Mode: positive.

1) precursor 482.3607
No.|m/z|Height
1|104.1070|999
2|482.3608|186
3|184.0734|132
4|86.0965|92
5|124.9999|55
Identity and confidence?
Probably LPC O-16:0, C24H52NO6P, as [M+H]+. Observed at 10.4 min.
Peaks: 86.0965 C5H12N+; 104.1070 C5H14NO+; 124.9999 C2H6O4P+; 184.0734 C5H15NO4P+; 482.3608 C24H53NO6P+ precursor

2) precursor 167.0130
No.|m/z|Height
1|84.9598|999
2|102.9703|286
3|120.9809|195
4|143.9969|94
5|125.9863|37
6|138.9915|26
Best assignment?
Likely inorganic or metal-containing ion. Observed at 9.6 min.

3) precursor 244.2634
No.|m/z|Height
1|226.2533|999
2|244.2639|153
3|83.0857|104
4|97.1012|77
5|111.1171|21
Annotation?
A weak lead: SPB 15:0;O, C15H33NO, [M+H]+. Observed at 9.6 min.
Peaks: 83.0857 C6H11+; 97.1012 C7H13+; 226.2533 C15H32N+; 244.2639 C15H34NO+ precursor

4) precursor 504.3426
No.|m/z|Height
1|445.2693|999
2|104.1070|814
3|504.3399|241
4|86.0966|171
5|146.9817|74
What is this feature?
A weak lead: LPC O-16:0, C24H52NO6P, [M+Na]+. Observed at 10.4 min.
Peaks: 86.0966 C5H12N+; 104.1070 C5H14NO+; 146.9817 C2H5NaO4P+; 445.2693 C21H43NaO6P+; 504.3399 C24H52NNaO6P+ precursor

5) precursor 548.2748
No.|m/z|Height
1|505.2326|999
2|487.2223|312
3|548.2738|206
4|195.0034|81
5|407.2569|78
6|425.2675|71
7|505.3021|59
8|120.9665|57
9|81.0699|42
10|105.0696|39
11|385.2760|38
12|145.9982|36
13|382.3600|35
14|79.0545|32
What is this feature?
Probably LPE 22:6, C27H44NO7P, as [M+Na]+. Observed at 10.0 min.
Peaks: 81.0699 C6H9+; 195.0034 C3H9NaO6P+; 487.2223 C25H37NaO6P+; 505.2326 C25H39NaO7P+; 548.2738 C27H44NNaO7P+ precursor

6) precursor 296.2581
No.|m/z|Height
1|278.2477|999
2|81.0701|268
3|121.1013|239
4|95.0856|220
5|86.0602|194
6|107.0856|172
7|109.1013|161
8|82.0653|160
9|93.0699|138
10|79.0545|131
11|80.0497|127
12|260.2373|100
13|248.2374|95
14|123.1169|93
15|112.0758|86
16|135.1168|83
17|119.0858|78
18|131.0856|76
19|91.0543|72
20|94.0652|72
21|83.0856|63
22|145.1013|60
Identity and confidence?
A weak lead: SPB 18:3;O2, C18H33NO2, [M+H]+. Observed at 9.5 min.
Peaks: 79.0545 C6H7+; 80.0497 C5H6N+; 81.0701 C6H9+; 82.0653 C5H8N+; 83.0856 C6H11+; 86.0602 C4H8NO+; 91.0543 C7H7+; 93.0699 C7H9+; 94.0652 C6H8N+; 95.0856 C7H11+; 107.0856 C8H11+; 109.1013 C8H13+; 112.0758 C6H10NO+; 119.0858 C9H11+; 121.1013 C9H13+; 123.1169 C9H15+; 131.0856 C10H11+; 135.1168 C10H15+; 145.1013 C11H13+; 248.2374 C17H30N+; 260.2373 C18H30N+; 278.2477 C18H32NO+

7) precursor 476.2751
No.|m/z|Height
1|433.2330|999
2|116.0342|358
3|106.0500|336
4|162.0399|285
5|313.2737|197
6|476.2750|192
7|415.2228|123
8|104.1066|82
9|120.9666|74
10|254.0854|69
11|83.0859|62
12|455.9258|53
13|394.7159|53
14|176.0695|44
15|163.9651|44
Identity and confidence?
Probably LPE 16:0, C21H44NO7P, as [M+Na]+. Observed at 10.2 min.
Peaks: 83.0859 C6H11+; 104.1066 C5H14NO+; 106.0500 C3H8NO3+; 116.0342 C4H6NO3+; 313.2737 C19H37O3+; 415.2228 C19H37NaO6P+; 433.2330 C19H39NaO7P+; 476.2750 C21H44NNaO7P+ precursor

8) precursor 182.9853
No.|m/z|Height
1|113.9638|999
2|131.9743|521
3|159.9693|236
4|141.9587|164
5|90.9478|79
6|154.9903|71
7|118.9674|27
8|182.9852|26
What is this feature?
Likely inorganic or metal-containing ion. Observed at 9.8 min.

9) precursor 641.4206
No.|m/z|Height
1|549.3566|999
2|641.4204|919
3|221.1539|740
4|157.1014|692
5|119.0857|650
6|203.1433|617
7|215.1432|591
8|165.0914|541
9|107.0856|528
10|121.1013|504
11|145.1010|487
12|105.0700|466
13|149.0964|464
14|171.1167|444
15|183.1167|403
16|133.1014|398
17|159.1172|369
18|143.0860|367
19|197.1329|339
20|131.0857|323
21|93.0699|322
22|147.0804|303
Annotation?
Composition C42H57O5+; not identified further. Likely class: Prenol lipids. Observed at 10.3 min.
Peaks: 93.0699 C7H9+; 105.0700 C8H9+; 107.0856 C8H11+; 119.0857 C9H11+; 121.1013 C9H13+; 131.0857 C10H11+; 133.1014 C10H13+; 143.0860 C11H11+; 145.1010 C11H13+; 147.0804 C10H11O+; 149.0964 C10H13O+; 157.1014 C12H13+; 159.1172 C12H15+; 165.0914 C10H13O2+; 171.1167 C13H15+; 183.1167 C14H15+; 197.1329 C15H17+; 203.1433 C14H19O+; 215.1432 C15H19O+; 221.1539 C14H21O2+; 549.3566 C35H49O5+; 641.4204 C42H57O5+ precursor
Candidates for C42H58O6 [M+H-H2O]+, with the chance of each: Fucoxanthin, CC(=O)OC1CC(C)(C)C(=C=CC(C)=CC=CC(C)=CC=CC=C(C)C=CC=C(C)C(=O)CC23OC2(C)CC(O)CC3(C)C)C(C)(O)C1 (0.23); not listed (0.77)

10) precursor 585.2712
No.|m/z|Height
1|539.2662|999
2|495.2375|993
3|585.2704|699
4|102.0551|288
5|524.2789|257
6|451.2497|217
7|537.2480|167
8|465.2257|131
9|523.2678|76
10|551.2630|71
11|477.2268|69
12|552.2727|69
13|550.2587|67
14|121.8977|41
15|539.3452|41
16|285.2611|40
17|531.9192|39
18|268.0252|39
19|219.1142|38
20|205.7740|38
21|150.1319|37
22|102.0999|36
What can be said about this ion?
Tentative composition C33H37N4O6+. This ion alone may not settle the call. Observed at 10.0 min.
Peaks: 102.0551 C4H8NO2+; 451.2497 C29H31N4O+; 465.2257 C26H31N3O5+•; 477.2268 C29H33O6+; 495.2375 C27H33N3O6+•; 524.2789 C32H36N4O3+•; 539.2662 C32H35N4O4+; 585.2704 C33H37N4O6+ precursor

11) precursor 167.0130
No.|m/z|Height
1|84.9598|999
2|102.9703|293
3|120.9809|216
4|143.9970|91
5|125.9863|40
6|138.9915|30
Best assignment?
Likely inorganic or metal-containing ion. Observed at 9.2 min.

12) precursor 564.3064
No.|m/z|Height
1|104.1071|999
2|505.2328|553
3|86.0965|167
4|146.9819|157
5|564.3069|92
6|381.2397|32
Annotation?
A weak lead: LPC 20:5, C28H48NO7P, [M+Na]+. Observed at 9.7 min.
Peaks: 86.0965 C5H12N+; 104.1071 C5H14NO+; 146.9819 C2H5NaO4P+; 505.2328 C25H39NaO7P+; 564.3069 C28H48NNaO7P+ precursor

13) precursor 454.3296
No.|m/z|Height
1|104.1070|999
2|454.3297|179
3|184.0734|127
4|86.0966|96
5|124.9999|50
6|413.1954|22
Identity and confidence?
Probably LPC O-14:0, C22H48NO6P, as [M+H]+. Observed at 9.8 min.
Peaks: 86.0966 C5H12N+; 104.1070 C5H14NO+; 124.9999 C2H6O4P+; 184.0734 C5H15NO4P+; 454.3297 C22H49NO6P+ precursor

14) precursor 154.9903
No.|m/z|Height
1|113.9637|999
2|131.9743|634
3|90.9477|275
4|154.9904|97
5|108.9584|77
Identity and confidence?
Likely inorganic or metal-containing ion. Observed at 10.1 min.

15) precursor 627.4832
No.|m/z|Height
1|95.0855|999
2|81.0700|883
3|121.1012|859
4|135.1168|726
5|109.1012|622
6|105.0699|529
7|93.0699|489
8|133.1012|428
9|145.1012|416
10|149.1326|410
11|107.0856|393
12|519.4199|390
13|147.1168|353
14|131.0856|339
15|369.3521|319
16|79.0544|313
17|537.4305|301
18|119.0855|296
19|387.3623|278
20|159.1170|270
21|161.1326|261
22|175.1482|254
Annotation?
C36H67O8+; most likely C36H66O8 as [M+H]+. No structure assigned. Observed at 8.6 min.
Peaks: 79.0544 C6H7+; 81.0700 C6H9+; 93.0699 C7H9+; 95.0855 C7H11+; 105.0699 C8H9+; 107.0856 C8H11+; 109.1012 C8H13+; 119.0855 C9H11+; 121.1012 C9H13+; 131.0856 C10H11+; 133.1012 C10H13+; 135.1168 C10H15+; 145.1012 C11H13+; 147.1168 C11H15+; 149.1326 C11H17+; 159.1170 C12H15+; 161.1326 C12H17+; 175.1482 C13H19+; 387.3623 C27H47O+; 537.4305 C36H57O3+

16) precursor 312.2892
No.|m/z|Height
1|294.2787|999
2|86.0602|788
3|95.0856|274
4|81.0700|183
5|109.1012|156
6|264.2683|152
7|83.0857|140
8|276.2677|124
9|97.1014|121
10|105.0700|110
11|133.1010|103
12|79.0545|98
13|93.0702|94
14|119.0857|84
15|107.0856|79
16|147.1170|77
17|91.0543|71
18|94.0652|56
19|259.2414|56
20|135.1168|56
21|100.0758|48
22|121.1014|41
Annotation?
A weak lead: SPB 19:2;O2, C19H37NO2, [M+H]+. Observed at 9.9 min.
Peaks: 79.0545 C6H7+; 81.0700 C6H9+; 83.0857 C6H11+; 86.0602 C4H8NO+; 91.0543 C7H7+; 93.0702 C7H9+; 94.0652 C6H8N+; 95.0856 C7H11+; 97.1014 C7H13+; 100.0758 C5H10NO+; 105.0700 C8H9+; 107.0856 C8H11+; 109.1012 C8H13+; 119.0857 C9H11+; 121.1014 C9H13+; 133.1010 C10H13+; 135.1168 C10H15+; 147.1170 C11H15+; 259.2414 C19H31+; 264.2683 C18H34N+; 294.2787 C19H36NO+

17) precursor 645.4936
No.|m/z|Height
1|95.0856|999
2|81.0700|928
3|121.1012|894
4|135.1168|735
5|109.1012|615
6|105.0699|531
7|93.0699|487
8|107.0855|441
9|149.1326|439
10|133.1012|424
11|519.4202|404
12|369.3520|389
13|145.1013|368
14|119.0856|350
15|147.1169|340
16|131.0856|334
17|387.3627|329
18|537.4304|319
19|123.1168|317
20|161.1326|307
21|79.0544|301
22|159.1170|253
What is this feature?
Tentative composition C36H69O9+. This ion alone may not settle the call. Observed at 8.6 min.
Peaks: 79.0544 C6H7+; 81.0700 C6H9+; 93.0699 C7H9+; 95.0856 C7H11+; 105.0699 C8H9+; 107.0855 C8H11+; 109.1012 C8H13+; 119.0856 C9H11+; 121.1012 C9H13+; 123.1168 C9H15+; 131.0856 C10H11+; 133.1012 C10H13+; 135.1168 C10H15+; 145.1013 C11H13+; 147.1169 C11H15+; 149.1326 C11H17+; 159.1170 C12H15+; 161.1326 C12H17+

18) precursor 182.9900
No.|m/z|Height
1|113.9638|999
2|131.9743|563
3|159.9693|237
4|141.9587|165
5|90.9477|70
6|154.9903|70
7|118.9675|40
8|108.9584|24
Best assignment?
Likely inorganic or metal-containing ion. Observed at 10.2 min.

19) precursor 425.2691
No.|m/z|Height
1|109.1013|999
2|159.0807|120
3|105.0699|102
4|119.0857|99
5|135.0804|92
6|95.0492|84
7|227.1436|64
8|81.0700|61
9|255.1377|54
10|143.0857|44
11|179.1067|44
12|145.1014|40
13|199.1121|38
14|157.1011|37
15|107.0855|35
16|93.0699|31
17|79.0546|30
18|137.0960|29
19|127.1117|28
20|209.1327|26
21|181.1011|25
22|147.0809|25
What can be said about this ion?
[M+H]+ of C27H36O4; a weak lead is Apo-10a(2)-fucoxanthinal, CC(C=CC=O)=CC=CC=C(C)C=CC=C(C)C(=O)CC12OC1(C)CC(O)CC2(C)C or something close to it. Likely class: Prenol lipids. Observed at 10.0 min.
Peaks: 81.0700 C6H9+; 95.0492 C6H7O+; 105.0699 C8H9+; 109.1013 C8H13+; 119.0857 C9H11+; 135.0804 C9H11O+; 143.0857 C11H11+; 159.0807 C11H11O+; 179.1067 C11H15O2+; 227.1436 C16H19O+; 255.1377 C17H19O2+
Candidates for C27H36O4 [M+H]+, with the chance of each: Apo-10a(2)-fucoxanthinal, CC(C=CC=O)=CC=CC=C(C)C=CC=C(C)C(=O)CC12OC1(C)CC(O)CC2(C)C (0.40); CC(C=CC=O)=CC=CC=C(C)C=CC=C(C)C(=O)CC(=O)C1(C)CC(O)CC1(C)C (in silico) (0.05); not listed (0.55)

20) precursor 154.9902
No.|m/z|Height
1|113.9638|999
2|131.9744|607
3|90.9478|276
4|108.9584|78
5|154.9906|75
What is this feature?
Likely inorganic or metal-containing ion. Observed at 9.4 min.

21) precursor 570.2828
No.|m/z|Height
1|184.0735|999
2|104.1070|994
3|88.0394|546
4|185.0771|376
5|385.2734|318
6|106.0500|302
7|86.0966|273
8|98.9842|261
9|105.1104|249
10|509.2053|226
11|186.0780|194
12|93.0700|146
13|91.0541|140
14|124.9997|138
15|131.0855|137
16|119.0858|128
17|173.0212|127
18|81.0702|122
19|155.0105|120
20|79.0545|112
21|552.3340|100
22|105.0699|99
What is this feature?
A weak lead: LPS 22:6, C28H44NO9P, [M+H]+. Observed at 10.0 min.
Peaks: 79.0545 C6H7+; 81.0702 C6H9+; 86.0966 C5H12N+; 88.0394 C3H6NO2+; 91.0541 C7H7+; 93.0700 C7H9+; 98.9842 H4O4P+; 104.1070 C5H14NO+; 105.0699 C8H9+; 106.0500 C3H8NO3+; 119.0858 C9H11+; 124.9997 C2H6O4P+; 131.0855 C10H11+; 155.0105 C3H8O5P+; 173.0212 C3H10O6P+; 184.0735 C5H15NO4P+; 385.2734 C25H37O3+

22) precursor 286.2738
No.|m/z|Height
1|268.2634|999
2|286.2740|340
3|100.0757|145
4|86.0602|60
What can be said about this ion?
C17H36NO2+; most likely C17H35NO2 as [M+H]+. No structure assigned. Observed at 9.5 min.
Peaks: 86.0602 C4H8NO+; 100.0757 C5H10NO+; 268.2634 C17H34NO+; 286.2740 C17H36NO2+ precursor

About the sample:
Source given for the study: environmental samples
MS platform: Q Exactive
Material: seawater dissolved organic matter
Extract: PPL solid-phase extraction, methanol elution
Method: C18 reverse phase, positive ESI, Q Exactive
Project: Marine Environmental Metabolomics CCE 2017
